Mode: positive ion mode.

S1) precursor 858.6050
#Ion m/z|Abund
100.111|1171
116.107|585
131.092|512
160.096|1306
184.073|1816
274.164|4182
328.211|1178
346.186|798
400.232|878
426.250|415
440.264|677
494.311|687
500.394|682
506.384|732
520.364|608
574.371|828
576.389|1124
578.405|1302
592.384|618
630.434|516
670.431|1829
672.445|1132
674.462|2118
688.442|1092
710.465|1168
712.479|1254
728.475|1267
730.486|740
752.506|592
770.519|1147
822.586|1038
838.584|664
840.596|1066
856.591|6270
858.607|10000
Neutral losses: H2O to 840.596, 2 H2O to 822.586. Small ions: 116.107 C6H14NO+, 100.111 C6H14N+. Formula: undetermined. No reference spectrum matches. It comes off at 19.1 min.

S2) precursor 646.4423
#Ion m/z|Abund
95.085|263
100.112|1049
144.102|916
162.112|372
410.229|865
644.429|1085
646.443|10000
Ranked ion formulas (unconfirmed): C34H65NO8P+ 0.53; C36H60N3O7+ 0.32. Top candidate: [M+H]+ of C34H64NO8P. Assuming C34H65NO8P+: assigned ions: 410.229 C18H37NO7P+, 162.112 C7H16NO3+, 144.102 C7H14NO2+, 100.112 C6H14N+, 95.085 C7H11+. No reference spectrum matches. It comes off at 19.0 min.

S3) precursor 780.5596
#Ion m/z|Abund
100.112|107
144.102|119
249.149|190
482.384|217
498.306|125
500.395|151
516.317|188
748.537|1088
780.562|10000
Small ions: 144.102 C7H14NO2+, 100.112 C6H14N+. Formula: undetermined. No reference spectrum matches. It comes off at 19.3 min.

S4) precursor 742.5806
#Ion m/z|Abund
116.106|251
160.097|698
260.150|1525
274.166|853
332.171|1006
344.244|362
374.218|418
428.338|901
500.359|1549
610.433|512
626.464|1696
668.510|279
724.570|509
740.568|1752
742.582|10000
Neutral losses: H2O to 724.570. Small ions: 160.097 C7H14NO3+. Formula: undetermined. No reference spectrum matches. It comes off at 19.9 min.

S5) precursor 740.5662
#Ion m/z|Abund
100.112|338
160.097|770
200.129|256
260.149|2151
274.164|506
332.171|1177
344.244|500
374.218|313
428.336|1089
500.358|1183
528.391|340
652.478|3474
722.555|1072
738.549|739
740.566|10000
Neutral losses: H2O to 722.555. Small ions: 100.112 C6H14N+. Formula: undetermined. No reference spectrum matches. It comes off at 19.6 min.

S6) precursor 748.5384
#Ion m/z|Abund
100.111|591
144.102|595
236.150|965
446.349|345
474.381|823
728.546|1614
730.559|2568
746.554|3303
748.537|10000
Small ions: 144.102 C7H14NO2+, 100.111 C6H14N+. Formula: undetermined. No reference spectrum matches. It comes off at 19.4 min.

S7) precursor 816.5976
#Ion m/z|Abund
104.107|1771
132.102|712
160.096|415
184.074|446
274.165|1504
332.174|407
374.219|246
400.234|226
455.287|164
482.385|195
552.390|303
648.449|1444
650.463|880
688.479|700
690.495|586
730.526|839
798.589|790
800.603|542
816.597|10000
Neutral losses: H2O to 798.589. Small ions: 132.102 C6H14NO2+, 104.107 C5H14NO+. Often a marker: 104.107 (choline); isomers are possible. Formula: undetermined. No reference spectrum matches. It comes off at 20.0 min.

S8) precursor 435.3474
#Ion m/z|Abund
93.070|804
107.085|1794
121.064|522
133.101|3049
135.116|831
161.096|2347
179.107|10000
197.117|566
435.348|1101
Tentatively 3-O-palmitoylloliolide, CCCCCCCCCCCCCCCC(=O)OC1CC(C)(C)C2=CC(=O)OC2(C)C1 or a related isomer (C27H46O4, [M+H]+). Confidence 0.51. It comes off at 19.6 min.
Peak formulas, by exact mass: m/z 93.070 C7H9+; m/z 107.085 C8H11+; m/z 121.064 C8H9O+; m/z 135.116 C10H15+; m/z 161.096 C11H13O+; m/z 179.107 C11H15O2+; m/z 197.117 C11H17O3+; m/z 435.348 C27H47O4+ (precursor)
Candidates for C27H46O4 [M+H]+, with the chance of each: 3-O-palmitoylloliolide, CCCCCCCCCCCCCCCC(=O)OC1CC(C)(C)C2=CC(=O)OC2(C)C1 51%; none of these 49%

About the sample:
Organism: Dictyota menstrualis
Acquired on: impact II
Preparation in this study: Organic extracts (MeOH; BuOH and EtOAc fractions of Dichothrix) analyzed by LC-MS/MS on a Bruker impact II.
Study: Sea Urchin Feeding studies
Accession: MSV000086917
